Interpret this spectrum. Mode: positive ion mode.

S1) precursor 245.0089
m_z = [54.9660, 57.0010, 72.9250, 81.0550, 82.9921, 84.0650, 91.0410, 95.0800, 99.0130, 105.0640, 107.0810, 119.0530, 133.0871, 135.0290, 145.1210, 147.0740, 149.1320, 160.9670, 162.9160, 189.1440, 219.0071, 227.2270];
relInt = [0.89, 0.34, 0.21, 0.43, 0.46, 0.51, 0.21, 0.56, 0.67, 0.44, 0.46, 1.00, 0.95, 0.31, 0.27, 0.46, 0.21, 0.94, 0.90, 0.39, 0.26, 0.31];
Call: Not annotated. Retention time: 43.6 min.

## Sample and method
Source: Homo sapiens
Instrument: Orbitrap Eclipse
Preparation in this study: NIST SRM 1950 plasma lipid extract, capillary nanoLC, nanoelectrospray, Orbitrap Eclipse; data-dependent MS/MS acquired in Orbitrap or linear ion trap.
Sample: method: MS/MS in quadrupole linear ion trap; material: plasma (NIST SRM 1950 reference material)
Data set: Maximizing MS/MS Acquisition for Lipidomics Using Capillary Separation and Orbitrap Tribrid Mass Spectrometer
